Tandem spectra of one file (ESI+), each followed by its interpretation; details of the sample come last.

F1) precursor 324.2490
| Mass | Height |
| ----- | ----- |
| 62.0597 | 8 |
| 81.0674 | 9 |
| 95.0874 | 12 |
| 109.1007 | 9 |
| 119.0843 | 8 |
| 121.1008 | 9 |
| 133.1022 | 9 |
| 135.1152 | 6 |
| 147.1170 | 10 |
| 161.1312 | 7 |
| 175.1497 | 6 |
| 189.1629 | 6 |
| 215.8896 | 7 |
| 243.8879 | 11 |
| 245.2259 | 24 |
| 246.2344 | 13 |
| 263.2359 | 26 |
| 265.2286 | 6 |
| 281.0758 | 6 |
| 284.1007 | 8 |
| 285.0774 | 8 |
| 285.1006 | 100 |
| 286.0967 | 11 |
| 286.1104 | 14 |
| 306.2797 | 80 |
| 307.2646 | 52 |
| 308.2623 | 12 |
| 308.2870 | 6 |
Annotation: Small ions: 121.1008 C9H13+, 109.1007 C8H13+, 62.0597 C2H8NO+. tR 5.7 min.

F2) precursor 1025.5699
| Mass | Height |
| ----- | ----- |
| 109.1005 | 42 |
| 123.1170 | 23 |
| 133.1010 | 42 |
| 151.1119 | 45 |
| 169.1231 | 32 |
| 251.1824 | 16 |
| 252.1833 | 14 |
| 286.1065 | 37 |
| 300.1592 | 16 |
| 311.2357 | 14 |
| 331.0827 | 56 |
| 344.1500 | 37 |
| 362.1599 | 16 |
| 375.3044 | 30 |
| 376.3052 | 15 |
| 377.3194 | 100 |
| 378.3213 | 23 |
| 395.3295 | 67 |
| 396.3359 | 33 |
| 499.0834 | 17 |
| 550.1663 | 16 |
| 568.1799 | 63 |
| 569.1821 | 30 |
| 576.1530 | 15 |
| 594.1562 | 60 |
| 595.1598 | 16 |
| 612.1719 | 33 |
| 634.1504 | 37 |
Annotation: Small ions: 169.1231 C10H17O2+, 151.1119 C10H15O+, 133.1010 C10H13+, 123.1170 C9H15+. tR 5.7 min.

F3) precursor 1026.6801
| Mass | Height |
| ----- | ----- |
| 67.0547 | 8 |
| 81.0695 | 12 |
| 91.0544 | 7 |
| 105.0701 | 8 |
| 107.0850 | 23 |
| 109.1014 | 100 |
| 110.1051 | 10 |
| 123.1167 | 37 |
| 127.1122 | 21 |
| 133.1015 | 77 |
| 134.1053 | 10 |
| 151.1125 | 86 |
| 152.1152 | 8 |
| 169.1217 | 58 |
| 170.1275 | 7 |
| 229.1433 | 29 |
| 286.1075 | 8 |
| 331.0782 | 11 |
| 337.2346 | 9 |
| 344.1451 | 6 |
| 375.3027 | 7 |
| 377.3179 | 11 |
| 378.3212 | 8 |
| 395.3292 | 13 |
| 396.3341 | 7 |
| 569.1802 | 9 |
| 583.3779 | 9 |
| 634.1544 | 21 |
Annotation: Small ions: 151.1125 C10H15O+, 133.1015 C10H13+, 127.1122 C8H15O+, 123.1167 C9H15+, 109.1014 C8H13+, 107.0850 C8H11+, 105.0701 C8H9+, 91.0544 C7H7+, 81.0695 C6H9+, 67.0547 C5H7+. tR 5.7 min.

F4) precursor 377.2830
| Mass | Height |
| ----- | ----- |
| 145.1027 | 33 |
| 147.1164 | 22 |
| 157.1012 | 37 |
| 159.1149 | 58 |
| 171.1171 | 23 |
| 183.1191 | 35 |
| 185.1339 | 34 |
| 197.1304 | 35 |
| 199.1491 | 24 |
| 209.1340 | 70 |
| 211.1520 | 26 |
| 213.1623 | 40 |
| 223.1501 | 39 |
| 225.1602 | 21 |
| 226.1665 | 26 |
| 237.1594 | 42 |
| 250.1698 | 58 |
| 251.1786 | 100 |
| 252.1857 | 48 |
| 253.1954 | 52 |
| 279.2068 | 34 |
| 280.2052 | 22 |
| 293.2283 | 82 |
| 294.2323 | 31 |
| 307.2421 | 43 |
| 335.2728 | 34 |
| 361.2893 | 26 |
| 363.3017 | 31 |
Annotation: Neutral losses: C2H2O to 335.2728. Small ions: 171.1171 C13H15+, 157.1012 C12H13+, 147.1164 C11H15+. tR 5.8 min.

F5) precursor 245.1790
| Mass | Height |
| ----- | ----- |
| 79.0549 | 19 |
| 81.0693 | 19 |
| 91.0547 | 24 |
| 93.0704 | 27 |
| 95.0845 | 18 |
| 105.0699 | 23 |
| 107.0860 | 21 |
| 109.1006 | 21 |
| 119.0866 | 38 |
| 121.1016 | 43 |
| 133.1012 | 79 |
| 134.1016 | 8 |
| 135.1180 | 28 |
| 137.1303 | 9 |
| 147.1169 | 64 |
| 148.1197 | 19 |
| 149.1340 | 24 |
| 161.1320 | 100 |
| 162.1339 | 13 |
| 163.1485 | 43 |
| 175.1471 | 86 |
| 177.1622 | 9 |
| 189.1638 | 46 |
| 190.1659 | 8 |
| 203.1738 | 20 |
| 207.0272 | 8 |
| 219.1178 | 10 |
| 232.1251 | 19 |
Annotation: Unassigned. tR 5.8 min.

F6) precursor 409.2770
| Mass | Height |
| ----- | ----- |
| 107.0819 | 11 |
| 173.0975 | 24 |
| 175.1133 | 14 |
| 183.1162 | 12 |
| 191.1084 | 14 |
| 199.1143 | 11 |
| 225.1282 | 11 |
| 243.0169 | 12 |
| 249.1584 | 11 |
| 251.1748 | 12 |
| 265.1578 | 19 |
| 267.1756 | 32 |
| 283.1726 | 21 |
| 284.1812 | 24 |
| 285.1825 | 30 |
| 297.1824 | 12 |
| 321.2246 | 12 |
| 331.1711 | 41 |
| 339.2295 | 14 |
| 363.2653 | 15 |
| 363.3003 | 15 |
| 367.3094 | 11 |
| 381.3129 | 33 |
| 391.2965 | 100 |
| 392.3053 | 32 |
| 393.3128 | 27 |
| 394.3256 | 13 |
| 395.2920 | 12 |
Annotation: Small ions: 107.0819 C3H11N2O2+. tR 5.9 min.

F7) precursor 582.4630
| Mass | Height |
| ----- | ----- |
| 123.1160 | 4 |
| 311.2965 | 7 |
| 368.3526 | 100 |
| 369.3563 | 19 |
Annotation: Tentative formulas, best first: C36H60N3O3+ (64% of fragment height). tR 5.9 min.

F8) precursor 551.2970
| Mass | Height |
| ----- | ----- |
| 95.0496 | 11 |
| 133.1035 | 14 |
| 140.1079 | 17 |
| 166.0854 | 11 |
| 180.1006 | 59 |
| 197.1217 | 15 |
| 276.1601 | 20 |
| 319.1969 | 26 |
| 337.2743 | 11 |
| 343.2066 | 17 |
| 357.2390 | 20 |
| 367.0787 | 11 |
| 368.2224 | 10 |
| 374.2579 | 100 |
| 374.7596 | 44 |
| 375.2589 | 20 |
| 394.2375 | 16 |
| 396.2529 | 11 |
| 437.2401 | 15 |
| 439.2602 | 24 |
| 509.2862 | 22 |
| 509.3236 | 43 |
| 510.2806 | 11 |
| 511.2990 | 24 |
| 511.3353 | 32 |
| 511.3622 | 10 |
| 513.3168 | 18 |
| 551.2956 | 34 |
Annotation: Neutral losses: C2H2O to 509.2862. Small ions: 140.1079 C8H14NO+, 95.0496 C6H7O+. tR 6.0 min.

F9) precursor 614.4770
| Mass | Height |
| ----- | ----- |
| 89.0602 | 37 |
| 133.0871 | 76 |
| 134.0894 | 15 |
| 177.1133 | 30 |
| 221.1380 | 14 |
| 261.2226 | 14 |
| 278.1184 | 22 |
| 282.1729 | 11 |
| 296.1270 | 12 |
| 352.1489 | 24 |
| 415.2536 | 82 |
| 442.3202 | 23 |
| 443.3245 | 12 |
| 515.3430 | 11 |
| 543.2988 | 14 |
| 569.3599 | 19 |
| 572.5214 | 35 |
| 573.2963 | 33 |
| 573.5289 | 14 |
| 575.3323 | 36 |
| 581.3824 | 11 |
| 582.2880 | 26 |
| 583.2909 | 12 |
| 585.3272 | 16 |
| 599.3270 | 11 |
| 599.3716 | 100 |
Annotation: Best ion formula, uncertain: C38H64NO5+. A better scan would help confirm this. tR 6.0 min.

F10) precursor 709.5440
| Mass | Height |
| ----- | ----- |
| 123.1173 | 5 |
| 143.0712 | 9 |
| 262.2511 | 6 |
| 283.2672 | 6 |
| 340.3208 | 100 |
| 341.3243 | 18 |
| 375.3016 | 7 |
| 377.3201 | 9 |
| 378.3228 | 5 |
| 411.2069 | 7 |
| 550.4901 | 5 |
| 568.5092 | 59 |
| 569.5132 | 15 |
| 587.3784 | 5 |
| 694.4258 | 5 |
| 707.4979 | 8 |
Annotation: Small ions: 143.0712 C7H11O3+, 123.1173 C9H15+. tR 6.0 min.

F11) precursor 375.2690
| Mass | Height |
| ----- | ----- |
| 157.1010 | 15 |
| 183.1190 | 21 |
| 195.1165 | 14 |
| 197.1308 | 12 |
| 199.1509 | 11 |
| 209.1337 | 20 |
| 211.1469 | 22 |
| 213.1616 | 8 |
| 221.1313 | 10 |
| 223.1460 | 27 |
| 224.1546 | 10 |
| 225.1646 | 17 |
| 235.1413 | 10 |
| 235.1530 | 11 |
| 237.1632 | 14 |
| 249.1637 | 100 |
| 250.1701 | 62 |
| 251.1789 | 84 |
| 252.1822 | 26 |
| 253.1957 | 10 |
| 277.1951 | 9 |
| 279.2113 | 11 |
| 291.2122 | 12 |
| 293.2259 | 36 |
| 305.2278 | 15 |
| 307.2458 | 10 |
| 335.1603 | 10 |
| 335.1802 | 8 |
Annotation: Small ions: 157.1010 C12H13+. tR 6.0 min.

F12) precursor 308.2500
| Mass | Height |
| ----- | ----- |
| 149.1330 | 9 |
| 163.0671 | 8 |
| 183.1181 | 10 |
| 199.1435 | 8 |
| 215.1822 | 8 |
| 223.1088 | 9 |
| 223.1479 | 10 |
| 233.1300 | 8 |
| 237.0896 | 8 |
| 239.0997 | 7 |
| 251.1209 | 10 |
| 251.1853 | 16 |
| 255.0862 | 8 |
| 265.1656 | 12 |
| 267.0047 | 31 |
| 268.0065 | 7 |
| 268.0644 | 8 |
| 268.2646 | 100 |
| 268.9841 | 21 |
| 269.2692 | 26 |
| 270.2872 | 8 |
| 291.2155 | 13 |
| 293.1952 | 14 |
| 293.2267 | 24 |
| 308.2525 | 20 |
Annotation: Reads as siloxane background ion. A better scan would help confirm this. tR 6.0 min.

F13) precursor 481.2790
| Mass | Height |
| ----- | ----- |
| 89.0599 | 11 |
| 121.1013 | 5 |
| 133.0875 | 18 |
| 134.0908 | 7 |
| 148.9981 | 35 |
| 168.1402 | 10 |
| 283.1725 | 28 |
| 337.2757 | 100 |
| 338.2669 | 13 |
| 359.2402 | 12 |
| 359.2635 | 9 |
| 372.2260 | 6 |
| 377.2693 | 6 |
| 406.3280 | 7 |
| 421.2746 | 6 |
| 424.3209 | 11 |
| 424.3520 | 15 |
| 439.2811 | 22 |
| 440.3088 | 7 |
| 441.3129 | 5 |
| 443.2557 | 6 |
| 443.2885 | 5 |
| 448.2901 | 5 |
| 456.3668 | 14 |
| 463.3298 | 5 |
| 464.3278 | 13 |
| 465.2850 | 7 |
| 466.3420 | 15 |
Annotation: Small ions: 121.1013 C9H13+, 89.0599 C4H9O2+. tR 6.0 min.

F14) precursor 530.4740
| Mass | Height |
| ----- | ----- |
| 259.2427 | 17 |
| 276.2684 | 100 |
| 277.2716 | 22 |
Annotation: Tentative formulas, best first: C38H60N+ (53% of fragment height). Under C38H60N+: fragment formulas: 276.2684 C19H34N+, 259.2427 C19H31+. tR 6.0 min.

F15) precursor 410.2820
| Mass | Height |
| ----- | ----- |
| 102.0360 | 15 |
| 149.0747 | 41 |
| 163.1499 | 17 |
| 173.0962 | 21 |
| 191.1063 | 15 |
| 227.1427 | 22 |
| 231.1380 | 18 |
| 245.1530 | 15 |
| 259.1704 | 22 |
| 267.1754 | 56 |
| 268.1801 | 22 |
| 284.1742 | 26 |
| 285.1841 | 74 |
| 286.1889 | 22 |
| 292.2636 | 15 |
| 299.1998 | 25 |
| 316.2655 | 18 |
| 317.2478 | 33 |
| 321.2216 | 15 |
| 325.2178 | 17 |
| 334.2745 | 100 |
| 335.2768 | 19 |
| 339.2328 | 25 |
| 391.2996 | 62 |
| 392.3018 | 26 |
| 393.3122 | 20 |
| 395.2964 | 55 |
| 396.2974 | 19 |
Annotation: No confident match or formula. tR 6.0 min.

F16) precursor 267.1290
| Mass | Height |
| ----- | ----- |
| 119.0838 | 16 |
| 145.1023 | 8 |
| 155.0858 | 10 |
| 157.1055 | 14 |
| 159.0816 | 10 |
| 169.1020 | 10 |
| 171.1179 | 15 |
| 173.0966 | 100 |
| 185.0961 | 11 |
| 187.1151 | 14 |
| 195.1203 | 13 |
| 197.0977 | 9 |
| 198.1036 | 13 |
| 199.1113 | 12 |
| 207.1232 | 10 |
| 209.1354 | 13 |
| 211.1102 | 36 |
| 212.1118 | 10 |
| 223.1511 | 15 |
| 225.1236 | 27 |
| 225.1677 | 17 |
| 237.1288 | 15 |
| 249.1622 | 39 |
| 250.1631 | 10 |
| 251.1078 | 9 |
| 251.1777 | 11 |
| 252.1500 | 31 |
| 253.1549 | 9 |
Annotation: No confident match or formula. tR 6.0 min.

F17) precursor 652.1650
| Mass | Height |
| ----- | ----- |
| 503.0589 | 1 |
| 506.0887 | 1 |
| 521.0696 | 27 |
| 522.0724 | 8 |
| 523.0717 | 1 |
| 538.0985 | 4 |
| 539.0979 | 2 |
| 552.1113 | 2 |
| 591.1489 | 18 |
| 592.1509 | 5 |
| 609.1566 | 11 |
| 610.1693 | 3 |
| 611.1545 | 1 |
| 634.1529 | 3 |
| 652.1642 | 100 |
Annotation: Neutral losses: H2O to 634.1529. Tentative formulas, best first: C25H35NO17P+ (84% of fragment height). The first would be C25H34NO17P as [M+H]+. Under C25H35NO17P+: assigned ions: 634.1529 C25H33NO16P+, 609.1566 C24H34O16P+, 591.1489 C24H32O15P+, 552.1113 C20H27NO15P+, 539.0979 C23H24O13P+, 538.0985 C19H25NO15P+, 521.0696 C19H22O15P+, 503.0589 C19H20O14P+. tR 6.2 min.

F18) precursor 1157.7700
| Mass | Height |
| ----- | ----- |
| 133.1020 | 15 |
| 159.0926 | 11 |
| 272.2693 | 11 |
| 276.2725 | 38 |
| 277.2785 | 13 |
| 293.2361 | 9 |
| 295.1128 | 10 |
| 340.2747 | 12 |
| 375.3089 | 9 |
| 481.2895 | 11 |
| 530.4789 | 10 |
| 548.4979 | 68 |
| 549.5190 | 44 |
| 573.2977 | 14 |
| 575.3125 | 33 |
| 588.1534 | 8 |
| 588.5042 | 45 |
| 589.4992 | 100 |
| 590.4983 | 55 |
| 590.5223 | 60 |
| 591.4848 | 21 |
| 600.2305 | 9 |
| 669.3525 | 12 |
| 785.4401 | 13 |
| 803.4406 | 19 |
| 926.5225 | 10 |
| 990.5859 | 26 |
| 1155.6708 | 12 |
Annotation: Small ions: 159.0926 C10H11N2+, 133.1020 C10H13+. tR 6.2 min.

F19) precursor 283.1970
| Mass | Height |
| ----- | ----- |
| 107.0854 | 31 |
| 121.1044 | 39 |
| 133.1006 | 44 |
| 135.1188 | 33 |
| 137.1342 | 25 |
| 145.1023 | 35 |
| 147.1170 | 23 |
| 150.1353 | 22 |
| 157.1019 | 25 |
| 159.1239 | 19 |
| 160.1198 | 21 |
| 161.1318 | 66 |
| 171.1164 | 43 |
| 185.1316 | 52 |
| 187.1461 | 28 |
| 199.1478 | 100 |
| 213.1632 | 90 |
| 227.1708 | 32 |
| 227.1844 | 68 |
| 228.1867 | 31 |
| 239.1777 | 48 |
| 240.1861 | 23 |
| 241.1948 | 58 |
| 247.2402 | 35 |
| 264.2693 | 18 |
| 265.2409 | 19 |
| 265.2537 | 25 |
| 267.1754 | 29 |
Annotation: No confident match or formula. tR 6.2 min.

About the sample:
Sample origin: Lecanicillium psalliotae
Mass spectrometer: Xevo TQ MS
Strain: H35
Medium: brown rice
Dataset: L psaliote H35 pure compared on three substrates
